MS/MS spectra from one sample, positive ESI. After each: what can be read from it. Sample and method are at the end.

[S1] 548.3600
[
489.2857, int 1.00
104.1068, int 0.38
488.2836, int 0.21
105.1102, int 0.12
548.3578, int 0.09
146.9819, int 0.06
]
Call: Ion formula probably C26H54NNaO7P+. The selected precursor is its M+2 isotope peak. Retention time: 9.2 min.

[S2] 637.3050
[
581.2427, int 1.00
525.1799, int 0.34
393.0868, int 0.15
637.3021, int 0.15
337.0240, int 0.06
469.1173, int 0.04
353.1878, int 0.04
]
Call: Neutral losses: C4H8 to 581.2427. Tentative formulas, best first: C33H51O8P2+ (score 0.21, explains 100%). Retention time: 8.9 min.

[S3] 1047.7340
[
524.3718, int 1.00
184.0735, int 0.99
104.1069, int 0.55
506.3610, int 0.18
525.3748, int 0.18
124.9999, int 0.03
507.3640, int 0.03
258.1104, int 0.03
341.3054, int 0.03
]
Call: The ion is C52H109N2O14P2+. Retention time: 9.1 min.
Peak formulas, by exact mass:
  104.1069 C5H14NO+
  184.0735 C5H15NO4P+

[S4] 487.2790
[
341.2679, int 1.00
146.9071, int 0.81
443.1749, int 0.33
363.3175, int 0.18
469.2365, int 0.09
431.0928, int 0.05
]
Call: Ion formula probably C23H45NaO7P+. A better scan would help confirm this. Retention time: 9.1 min.

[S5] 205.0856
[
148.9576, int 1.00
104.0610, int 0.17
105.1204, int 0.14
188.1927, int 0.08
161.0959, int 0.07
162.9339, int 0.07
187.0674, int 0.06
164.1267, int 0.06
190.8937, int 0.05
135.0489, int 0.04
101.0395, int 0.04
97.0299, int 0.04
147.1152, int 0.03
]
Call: Ion formula probably C12H13O3+. A better scan would help confirm this. Much of the strong signal is not assigned to this ion. Retention time: 8.3 min.

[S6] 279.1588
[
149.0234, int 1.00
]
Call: C16H23O4+; most likely C16H22O4 as [M+H]+. No structure assigned. Class: Benzene and substituted derivatives. Retention time: 9.7 min.
Candidates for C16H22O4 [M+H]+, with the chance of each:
  Dibutyl phthalate, CCCCOC(=O)c1ccccc1C(=O)OCCCC (0.27)
  Diisobutyl phthalate, CC(C)COC(=O)c1ccccc1C(=O)OCC(C)C (0.08)
  Octyl hydrogen phthalate, CCCCCCCCOC(=O)c1ccccc1C(=O)O (0.07)
  none of these (0.58)
Peak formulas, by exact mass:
  149.0234 C8H5O3+ (loss of C8H18O)

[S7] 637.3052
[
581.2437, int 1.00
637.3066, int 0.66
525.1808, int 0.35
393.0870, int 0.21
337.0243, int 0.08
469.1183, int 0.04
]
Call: Tentatively CC(C)(C)c1ccc(OP2(=O)OCC3(CO2)COP(=O)(Oc2ccc(C(C)(C)C)cc2C(C)(C)C)OC3)c(C(C)(C)C)c1 (C33H50O8P2, [M+H]+). A better scan would help confirm this. Retention time: 8.4 min.
Candidates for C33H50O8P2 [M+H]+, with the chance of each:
  CC(C)(C)c1ccc(OP2(=O)OCC3(CO2)COP(=O)(Oc2ccc(C(C)(C)C)cc2C(C)(C)C)OC3)c(C(C)(C)C)c1 (0.57)
  none of these (0.43)
Peak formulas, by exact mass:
  337.0243 C11H15O8P2+
  393.0870 C15H23O8P2+
  525.1808 C25H35O8P2+ (loss of C8H16)
  581.2437 C29H43O8P2+ (loss of C4H8)
  637.3066 C33H51O8P2+ (precursor)

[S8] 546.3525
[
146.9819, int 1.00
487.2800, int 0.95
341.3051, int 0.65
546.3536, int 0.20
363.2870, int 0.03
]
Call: Probably LPC 18:0, C26H54NO7P, as [M+Na]+. Retention time: 8.7 min.
Peak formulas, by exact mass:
  146.9819 C2H5NaO4P+
  341.3051 C21H41O3+
  487.2800 C23H45NaO7P+ (loss of C3H9N)
  546.3536 C26H54NNaO7P+ (precursor)

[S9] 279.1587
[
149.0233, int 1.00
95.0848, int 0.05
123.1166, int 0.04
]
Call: Tentatively Dibutyl phthalate, CCCCOC(=O)c1ccccc1C(=O)OCCCC or a related isomer (C16H22O4, [M+H]+). Retention time: 8.2 min.
Candidates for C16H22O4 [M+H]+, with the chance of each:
  Dibutyl phthalate, CCCCOC(=O)c1ccccc1C(=O)OCCCC (0.52)
  Diisobutyl phthalate, CC(C)COC(=O)c1ccccc1C(=O)OCC(C)C (0.07)
  MEHP, CCCCC(CC)COC(=O)c1ccccc1C(=O)O (0.05)
  none of these (0.36)
Peak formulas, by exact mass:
  95.0848 C7H11+ (loss of C9H12O4)
  149.0233 C8H5O3+ (loss of C8H18O)

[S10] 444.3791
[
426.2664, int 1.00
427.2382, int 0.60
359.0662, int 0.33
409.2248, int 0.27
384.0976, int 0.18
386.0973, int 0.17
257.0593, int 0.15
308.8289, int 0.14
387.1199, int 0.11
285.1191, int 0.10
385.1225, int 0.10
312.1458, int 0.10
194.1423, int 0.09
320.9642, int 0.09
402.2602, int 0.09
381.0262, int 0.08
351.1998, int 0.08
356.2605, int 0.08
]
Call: Ion formula probably C24H50N3O4+. A better scan would help confirm this. Much of the strong signal is not assigned to this ion. Retention time: 9.7 min.

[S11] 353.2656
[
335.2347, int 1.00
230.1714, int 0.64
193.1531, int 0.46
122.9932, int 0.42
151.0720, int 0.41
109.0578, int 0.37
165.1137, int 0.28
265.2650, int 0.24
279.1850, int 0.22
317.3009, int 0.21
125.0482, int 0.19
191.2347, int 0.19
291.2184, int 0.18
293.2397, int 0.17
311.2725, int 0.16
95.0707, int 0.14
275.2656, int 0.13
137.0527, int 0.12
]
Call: By mass alone: 165.1137 C8H13N4+. Retention time: 9.6 min.

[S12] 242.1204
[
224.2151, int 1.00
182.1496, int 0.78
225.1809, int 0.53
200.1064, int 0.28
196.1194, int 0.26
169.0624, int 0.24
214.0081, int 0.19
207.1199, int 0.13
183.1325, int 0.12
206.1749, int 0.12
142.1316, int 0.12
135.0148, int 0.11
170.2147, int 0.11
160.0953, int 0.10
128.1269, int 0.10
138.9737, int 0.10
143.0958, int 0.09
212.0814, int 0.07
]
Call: Ion formula probably C12H20NO2S+. A better scan would help confirm this. Much of the strong signal is not assigned to this ion. Retention time: 9.4 min.

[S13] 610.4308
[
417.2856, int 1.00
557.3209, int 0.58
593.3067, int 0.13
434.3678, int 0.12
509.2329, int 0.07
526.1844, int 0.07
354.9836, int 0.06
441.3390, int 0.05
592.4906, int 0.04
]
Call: C34H60NO8+; most likely C34H56O8 as [M+NH4]+. No structure assigned. A better scan would help confirm this. Retention time: 9.4 min.
Candidates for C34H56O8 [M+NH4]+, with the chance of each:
  Cc1c(OC2OC(C(=O)O)C(O)C(O)C2O)cc2c(c1C)OC(C)(CCCC(C)CCCC(C)CCCC(C)C)CC2 (in silico) (0.11)
  none of these (0.89)
Peak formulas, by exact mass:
  417.2856 C22H41O7+ (loss of C12H19NO)

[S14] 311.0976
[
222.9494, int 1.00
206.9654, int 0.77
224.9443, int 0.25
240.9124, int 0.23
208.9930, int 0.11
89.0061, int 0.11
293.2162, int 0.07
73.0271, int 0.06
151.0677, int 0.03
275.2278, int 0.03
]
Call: Likely siloxane background ion. A better scan would help confirm this. Retention time: 8.2 min.

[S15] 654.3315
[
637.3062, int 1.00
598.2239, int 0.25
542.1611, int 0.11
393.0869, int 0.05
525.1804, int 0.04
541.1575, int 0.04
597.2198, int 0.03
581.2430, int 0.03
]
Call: Ion formula probably C33H54NO8P2+. This spectrum alone may not be enough to confirm it. Retention time: 9.5 min.
Candidates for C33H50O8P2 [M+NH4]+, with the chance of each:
  CC(C)(C)c1ccc(OP2(=O)OCC3(CO2)COP(=O)(Oc2ccc(C(C)(C)C)cc2C(C)(C)C)OC3)c(C(C)(C)C)c1 (0.34)
  none of these (0.66)
Peak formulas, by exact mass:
  393.0869 C15H23O8P2+
  637.3062 C33H51O8P2+ (loss of NH3)

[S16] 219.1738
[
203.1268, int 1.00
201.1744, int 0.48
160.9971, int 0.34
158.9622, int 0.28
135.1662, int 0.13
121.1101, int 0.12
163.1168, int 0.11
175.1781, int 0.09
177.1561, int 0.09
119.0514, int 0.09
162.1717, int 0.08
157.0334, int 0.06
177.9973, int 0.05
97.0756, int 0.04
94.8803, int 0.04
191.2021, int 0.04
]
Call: Ion formula probably C15H23O+. A better scan would help confirm this. Much of the strong signal is not assigned to this ion. Retention time: 9.1 min.

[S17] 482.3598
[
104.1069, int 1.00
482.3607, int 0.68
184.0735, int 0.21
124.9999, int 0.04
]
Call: Probably LPC O-16:0, C24H52NO6P, as [M+H]+. Retention time: 8.2 min.
Peak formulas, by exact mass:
  104.1069 C5H14NO+
  124.9999 C2H6O4P+
  184.0735 C5H15NO4P+
  482.3607 C24H53NO6P+ (precursor)

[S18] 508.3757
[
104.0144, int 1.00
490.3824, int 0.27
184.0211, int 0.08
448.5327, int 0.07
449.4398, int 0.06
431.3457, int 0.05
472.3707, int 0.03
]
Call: Ion formula probably C26H55NO6P+. A better scan would help confirm this. Retention time: 8.5 min.

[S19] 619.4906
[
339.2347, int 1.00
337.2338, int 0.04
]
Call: Ion formula probably C36H68NaO6+. A better scan would help confirm this. Retention time: 8.7 min.

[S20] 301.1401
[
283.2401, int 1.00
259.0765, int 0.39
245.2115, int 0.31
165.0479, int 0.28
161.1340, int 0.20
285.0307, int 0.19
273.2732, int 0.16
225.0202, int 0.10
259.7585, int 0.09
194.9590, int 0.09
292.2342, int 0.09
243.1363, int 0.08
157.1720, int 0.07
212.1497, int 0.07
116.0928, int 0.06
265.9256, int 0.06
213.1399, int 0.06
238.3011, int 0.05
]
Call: The ion is C16H22NaO4+. This ion alone may not settle the call. Retention time: 8.3 min.

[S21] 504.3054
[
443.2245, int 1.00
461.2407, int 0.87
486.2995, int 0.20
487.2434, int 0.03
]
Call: The ion is C23H48NNaO7P+. A better scan would help confirm this. Much of the strong signal is not assigned to this ion. Retention time: 9.4 min.

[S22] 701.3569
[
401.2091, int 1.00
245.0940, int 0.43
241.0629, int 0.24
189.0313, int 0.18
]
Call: Ion formula probably C35H59O10P2+. Retention time: 8.5 min.
Peak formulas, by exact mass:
  189.0313 C7H10O4P+
  241.0629 C11H14O4P+
  245.0940 C11H18O4P+
  401.2091 C20H34O6P+

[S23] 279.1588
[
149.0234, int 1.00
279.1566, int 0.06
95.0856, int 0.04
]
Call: Tentatively Dibutyl phthalate, CCCCOC(=O)c1ccccc1C(=O)OCCCC or a related isomer (C16H22O4, [M+H]+). Class: Benzene and substituted derivatives. Retention time: 8.9 min.
Candidates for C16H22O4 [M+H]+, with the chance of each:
  Dibutyl phthalate, CCCCOC(=O)c1ccccc1C(=O)OCCCC (0.52)
  Diisobutyl phthalate, CC(C)COC(=O)c1ccccc1C(=O)OCC(C)C (0.07)
  MEHP, CCCCC(CC)COC(=O)c1ccccc1C(=O)O (0.05)
  none of these (0.36)
Peak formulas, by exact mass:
  149.0234 C8H5O3+ (loss of C8H18O)
  279.1566 C16H23O4+ (precursor)

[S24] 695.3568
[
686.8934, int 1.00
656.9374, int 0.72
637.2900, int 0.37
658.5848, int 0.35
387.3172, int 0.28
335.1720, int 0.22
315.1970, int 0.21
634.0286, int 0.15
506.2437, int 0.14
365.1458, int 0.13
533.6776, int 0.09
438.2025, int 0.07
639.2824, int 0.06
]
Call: Ion formula probably C35H57N2O8P2+. This ion alone may not settle the call. Much of the strong signal is not assigned to this ion. Retention time: 8.0 min.

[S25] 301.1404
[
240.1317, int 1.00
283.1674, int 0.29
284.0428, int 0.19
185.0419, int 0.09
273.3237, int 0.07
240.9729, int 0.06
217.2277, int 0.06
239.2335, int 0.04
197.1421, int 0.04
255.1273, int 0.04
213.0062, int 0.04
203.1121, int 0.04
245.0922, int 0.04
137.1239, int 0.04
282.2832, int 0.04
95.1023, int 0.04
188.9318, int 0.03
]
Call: Ion formula probably C16H22NaO4+. A better scan would help confirm this. Retention time: 8.9 min.

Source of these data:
Organism or sample type: Homo sapiens
Instrument: LTQ Velos ETD
Study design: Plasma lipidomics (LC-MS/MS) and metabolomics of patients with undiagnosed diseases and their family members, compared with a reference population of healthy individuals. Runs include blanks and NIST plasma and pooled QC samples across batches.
Method: LC-MS/MS lipidomics, positive mode
Material: blood plasma
Clinical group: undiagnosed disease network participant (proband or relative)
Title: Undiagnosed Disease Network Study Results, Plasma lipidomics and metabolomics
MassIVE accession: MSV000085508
